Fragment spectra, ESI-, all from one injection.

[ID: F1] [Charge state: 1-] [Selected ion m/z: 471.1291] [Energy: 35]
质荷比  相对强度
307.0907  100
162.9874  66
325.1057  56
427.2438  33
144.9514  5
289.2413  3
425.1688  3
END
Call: Composition C24H23O10-; not identified further. This scan alone may not settle the call. Some main peaks are unassigned, so the spectrum may be mixed. It comes off at 57.2 min.

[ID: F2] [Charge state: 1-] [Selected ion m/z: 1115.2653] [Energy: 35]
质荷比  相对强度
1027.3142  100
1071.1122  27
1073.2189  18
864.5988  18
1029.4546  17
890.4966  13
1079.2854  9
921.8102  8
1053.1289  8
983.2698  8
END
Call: Best ion formula, uncertain: C54H51O26-. Another ion of the same compound would help confirm this. Some main peaks are unassigned, so the spectrum may be mixed. It comes off at 57.3 min.

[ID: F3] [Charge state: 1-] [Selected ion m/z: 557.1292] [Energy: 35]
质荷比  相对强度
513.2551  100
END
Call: Best ion formula, uncertain: C27H25O13-. This scan alone may not settle the call. Some main peaks are unassigned, so the spectrum may be mixed. It comes off at 57.3 min.

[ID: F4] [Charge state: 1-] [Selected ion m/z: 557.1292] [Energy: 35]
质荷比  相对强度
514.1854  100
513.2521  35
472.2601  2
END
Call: Best ion formula, uncertain: C27H25O13-. This scan alone may not settle the call. Some main peaks are unassigned, so the spectrum may be mixed. It comes off at 57.3 min.

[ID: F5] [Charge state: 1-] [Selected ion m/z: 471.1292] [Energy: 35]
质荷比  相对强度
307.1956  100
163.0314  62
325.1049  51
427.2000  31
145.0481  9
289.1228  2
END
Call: Composition C24H23O10-; not identified further. This scan alone may not settle the call. Some main peaks are unassigned, so the spectrum may be mixed. It comes off at 57.3 min.

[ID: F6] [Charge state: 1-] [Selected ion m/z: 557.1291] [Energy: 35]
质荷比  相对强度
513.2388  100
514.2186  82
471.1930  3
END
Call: Best ion formula, uncertain: C27H25O13-. This scan alone may not settle the call. Some main peaks are unassigned, so the spectrum may be mixed. It comes off at 57.3 min.

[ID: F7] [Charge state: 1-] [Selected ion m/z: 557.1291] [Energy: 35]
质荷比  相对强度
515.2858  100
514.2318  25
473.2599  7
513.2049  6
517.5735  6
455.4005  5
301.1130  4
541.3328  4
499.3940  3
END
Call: Best ion formula, uncertain: C27H25O13-. This scan alone may not settle the call. Some main peaks are unassigned, so the spectrum may be mixed. It comes off at 57.3 min.

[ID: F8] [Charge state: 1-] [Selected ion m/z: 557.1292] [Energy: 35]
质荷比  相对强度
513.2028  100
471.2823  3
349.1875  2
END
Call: Best ion formula, uncertain: C27H25O13-. This scan alone may not settle the call. Some main peaks are unassigned, so the spectrum may be mixed. It comes off at 57.3 min.

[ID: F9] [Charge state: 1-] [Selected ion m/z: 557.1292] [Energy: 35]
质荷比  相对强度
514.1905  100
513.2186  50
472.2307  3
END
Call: Best ion formula, uncertain: C27H25O13-. This scan alone may not settle the call. Some main peaks are unassigned, so the spectrum may be mixed. It comes off at 57.3 min.

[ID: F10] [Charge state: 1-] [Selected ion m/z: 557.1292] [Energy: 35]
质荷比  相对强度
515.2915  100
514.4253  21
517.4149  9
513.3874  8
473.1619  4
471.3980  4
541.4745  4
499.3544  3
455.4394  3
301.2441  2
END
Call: Best ion formula, uncertain: C27H25O13-. This scan alone may not settle the call. Some main peaks are unassigned, so the spectrum may be mixed. It comes off at 57.4 min.

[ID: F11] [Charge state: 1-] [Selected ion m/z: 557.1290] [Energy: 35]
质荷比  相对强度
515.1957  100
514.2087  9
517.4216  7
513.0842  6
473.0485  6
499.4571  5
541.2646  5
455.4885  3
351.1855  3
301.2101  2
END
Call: Best ion formula, uncertain: C27H25O13-. This scan alone may not settle the call. Some main peaks are unassigned, so the spectrum may be mixed. It comes off at 57.4 min.

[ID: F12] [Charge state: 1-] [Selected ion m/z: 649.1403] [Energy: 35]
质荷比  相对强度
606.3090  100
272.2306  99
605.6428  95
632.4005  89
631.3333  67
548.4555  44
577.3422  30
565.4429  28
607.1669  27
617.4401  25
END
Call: Best ion formula, uncertain: C29H29O17-. Some main peaks are unassigned, so the spectrum may be mixed. It comes off at 57.5 min.

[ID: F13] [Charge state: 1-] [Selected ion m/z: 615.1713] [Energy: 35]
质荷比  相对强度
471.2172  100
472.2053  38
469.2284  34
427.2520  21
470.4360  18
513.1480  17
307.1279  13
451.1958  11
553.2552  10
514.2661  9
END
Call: Composition C30H31O14-; not identified further. This scan alone may not settle the call. Some main peaks are unassigned, so the spectrum may be mixed. It comes off at 57.5 min.

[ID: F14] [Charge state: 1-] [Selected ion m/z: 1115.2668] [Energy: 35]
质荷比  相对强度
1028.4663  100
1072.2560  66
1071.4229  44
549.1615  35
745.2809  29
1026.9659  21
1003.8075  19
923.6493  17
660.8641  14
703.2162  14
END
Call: Best ion formula, uncertain: C54H51O26-. Another ion of the same compound would help confirm this. Some main peaks are unassigned, so the spectrum may be mixed. It comes off at 57.5 min.

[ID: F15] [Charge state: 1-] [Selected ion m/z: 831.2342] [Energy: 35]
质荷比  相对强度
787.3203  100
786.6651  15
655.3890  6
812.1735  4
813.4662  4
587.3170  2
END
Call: Best ion formula, uncertain: C39H43O20-. This scan alone may not settle the call. Some main peaks are unassigned, so the spectrum may be mixed. It comes off at 57.5 min.

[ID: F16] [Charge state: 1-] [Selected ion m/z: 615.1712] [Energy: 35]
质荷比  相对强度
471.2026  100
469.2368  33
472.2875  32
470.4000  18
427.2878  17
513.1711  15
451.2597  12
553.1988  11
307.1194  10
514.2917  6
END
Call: Composition C30H31O14-; not identified further. This scan alone may not settle the call. Some main peaks are unassigned, so the spectrum may be mixed. It comes off at 57.6 min.

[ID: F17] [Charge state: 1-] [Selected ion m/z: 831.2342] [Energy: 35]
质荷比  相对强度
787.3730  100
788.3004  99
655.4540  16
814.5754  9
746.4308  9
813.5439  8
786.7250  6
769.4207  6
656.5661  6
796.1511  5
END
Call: Best ion formula, uncertain: C39H43O20-. This scan alone may not settle the call. Some main peaks are unassigned, so the spectrum may be mixed. It comes off at 57.6 min.

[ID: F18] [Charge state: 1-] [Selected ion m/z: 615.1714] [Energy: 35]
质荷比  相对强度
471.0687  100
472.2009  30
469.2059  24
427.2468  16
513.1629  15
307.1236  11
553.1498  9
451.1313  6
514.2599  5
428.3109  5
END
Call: Composition C30H31O14-; not identified further. This scan alone may not settle the call. Some main peaks are unassigned, so the spectrum may be mixed. It comes off at 57.6 min.

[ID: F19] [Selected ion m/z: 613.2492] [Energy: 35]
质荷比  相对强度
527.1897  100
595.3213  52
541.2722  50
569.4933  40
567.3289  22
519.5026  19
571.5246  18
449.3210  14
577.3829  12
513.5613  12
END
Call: Best ion formula, uncertain: C29H41O14-. Some main peaks are unassigned, so the spectrum may be mixed. It comes off at 57.6 min.

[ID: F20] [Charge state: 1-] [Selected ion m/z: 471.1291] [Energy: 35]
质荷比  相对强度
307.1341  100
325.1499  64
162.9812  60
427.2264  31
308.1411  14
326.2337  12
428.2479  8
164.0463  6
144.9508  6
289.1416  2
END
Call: Composition C24H23O10-; not identified further. This scan alone may not settle the call. Some main peaks are unassigned, so the spectrum may be mixed. It comes off at 57.6 min.

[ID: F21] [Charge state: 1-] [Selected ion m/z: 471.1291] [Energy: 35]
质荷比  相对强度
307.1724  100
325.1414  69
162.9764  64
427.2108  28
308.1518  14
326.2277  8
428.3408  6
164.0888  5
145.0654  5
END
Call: Composition C24H23O10-; not identified further. This scan alone may not settle the call. It comes off at 57.7 min.

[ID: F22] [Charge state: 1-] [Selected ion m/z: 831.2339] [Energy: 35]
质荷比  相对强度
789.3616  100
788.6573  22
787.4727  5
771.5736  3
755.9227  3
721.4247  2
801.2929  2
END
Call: Best ion formula, uncertain: C39H43O20-. This scan alone may not settle the call. Some main peaks are unassigned, so the spectrum may be mixed. It comes off at 57.7 min.

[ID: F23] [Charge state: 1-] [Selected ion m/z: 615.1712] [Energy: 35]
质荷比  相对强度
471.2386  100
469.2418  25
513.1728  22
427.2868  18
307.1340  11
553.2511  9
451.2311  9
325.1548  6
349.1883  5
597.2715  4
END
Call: Composition C30H31O14-; not identified further. This scan alone may not settle the call. Some main peaks are unassigned, so the spectrum may be mixed. It comes off at 57.7 min.

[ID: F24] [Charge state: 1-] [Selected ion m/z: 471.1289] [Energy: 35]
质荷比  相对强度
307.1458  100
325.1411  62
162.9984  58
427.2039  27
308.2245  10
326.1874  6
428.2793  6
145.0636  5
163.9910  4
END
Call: Composition C24H23O10-; not identified further. This scan alone may not settle the call. Some main peaks are unassigned, so the spectrum may be mixed. It comes off at 57.7 min.

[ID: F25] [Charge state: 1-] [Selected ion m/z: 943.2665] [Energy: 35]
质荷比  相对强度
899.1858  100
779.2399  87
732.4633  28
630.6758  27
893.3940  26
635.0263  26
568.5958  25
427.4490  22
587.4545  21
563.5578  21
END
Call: Best ion formula, uncertain: C48H47O20-. Some main peaks are unassigned, so the spectrum may be mixed. It comes off at 57.7 min.

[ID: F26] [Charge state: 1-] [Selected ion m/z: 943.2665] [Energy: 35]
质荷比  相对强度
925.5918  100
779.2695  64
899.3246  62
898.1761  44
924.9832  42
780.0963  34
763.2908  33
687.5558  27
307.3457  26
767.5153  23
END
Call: Best ion formula, uncertain: C48H47O20-. Some main peaks are unassigned, so the spectrum may be mixed. It comes off at 57.7 min.

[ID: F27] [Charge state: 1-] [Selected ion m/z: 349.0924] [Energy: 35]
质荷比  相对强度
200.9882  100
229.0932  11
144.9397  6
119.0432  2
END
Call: Best ion formula, uncertain: C17H17O8-. This scan alone may not settle the call. Some main peaks are unassigned, so the spectrum may be mixed. It comes off at 57.8 min.

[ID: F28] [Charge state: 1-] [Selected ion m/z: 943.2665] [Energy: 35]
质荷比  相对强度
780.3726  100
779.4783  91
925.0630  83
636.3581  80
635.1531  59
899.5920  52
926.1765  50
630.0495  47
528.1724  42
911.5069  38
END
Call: Best ion formula, uncertain: C48H47O20-. Some main peaks are unassigned, so the spectrum may be mixed. It comes off at 57.8 min.

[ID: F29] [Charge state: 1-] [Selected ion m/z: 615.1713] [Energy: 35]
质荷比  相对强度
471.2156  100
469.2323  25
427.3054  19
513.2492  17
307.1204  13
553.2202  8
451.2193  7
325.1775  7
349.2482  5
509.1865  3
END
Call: Composition C30H31O14-; not identified further. This scan alone may not settle the call. Some main peaks are unassigned, so the spectrum may be mixed. It comes off at 57.8 min.

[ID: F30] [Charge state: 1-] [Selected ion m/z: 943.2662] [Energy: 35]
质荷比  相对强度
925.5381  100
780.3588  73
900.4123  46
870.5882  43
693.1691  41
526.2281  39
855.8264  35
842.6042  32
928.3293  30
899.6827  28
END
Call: Best ion formula, uncertain: C48H47O20-. Some main peaks are unassigned, so the spectrum may be mixed. It comes off at 57.8 min.

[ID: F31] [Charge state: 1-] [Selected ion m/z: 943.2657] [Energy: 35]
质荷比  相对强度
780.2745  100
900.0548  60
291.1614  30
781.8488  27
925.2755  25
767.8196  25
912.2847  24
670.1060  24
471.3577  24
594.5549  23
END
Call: Best ion formula, uncertain: C48H47O20-. This scan alone may not settle the call. Some main peaks are unassigned, so the spectrum may be mixed. It comes off at 57.8 min.

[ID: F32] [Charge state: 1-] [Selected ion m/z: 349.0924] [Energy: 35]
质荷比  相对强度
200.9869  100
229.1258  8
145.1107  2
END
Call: Composition C17H17O8-; not identified further. This scan alone may not settle the call. Some main peaks are unassigned, so the spectrum may be mixed. It comes off at 57.8 min.

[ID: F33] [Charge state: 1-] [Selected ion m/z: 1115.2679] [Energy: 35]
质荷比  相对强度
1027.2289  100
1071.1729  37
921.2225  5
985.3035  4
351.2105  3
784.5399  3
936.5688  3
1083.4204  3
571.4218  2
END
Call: Best ion formula, uncertain: C54H51O26-. Another ion of the same compound would help confirm this. It comes off at 57.8 min.

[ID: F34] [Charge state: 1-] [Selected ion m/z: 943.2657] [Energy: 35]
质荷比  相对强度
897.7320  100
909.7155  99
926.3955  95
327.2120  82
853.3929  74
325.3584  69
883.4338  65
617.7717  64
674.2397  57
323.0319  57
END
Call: Best ion formula, uncertain: C48H47O20-. Some main peaks are unassigned, so the spectrum may be mixed. It comes off at 57.8 min.

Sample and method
Listed for the study as a whole: Petroselinum crispum, blank sample
Mass spectrometer: LTQ-FT (Thermo Fisher Scientific)
Sample metadata: tissue: shoot; cultivar: Paramount; treatment: cultivation shelf grown, 34S labeled; organism: Petroselinum crispum
Dataset: LC-MS analysis of parsley
